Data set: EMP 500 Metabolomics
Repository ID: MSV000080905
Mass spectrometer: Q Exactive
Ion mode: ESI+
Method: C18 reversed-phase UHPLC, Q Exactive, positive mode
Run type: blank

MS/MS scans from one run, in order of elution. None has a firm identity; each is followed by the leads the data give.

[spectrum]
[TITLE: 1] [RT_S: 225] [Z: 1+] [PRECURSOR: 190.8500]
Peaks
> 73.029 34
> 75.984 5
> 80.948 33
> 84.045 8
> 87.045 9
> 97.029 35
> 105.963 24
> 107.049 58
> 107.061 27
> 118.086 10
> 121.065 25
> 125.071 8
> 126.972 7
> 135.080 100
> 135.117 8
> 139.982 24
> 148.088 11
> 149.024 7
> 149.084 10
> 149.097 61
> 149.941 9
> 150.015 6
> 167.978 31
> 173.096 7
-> No annotation.

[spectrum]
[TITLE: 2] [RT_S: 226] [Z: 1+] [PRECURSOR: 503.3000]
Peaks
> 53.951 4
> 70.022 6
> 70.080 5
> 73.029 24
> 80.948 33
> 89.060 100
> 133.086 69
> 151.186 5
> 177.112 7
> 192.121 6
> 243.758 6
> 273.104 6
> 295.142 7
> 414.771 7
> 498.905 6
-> Low-mass fragments fit 89.060 C4H9O2+, 73.029 C3H5O2+. Commonly read as 89.060 (polyethylene glycol unit), though other structures fit.

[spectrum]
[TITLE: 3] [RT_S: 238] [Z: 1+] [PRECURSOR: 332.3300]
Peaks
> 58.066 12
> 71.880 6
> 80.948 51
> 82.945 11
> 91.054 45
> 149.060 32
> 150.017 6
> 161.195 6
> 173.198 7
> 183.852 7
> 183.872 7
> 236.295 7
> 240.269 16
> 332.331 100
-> Likely Benzyl-dimethyl-tetradecylammonium, CCCCCCCCCCCCCC[N+](C)(C)Cc1ccccc1 or a close isomer (C23H42N, [M]+).
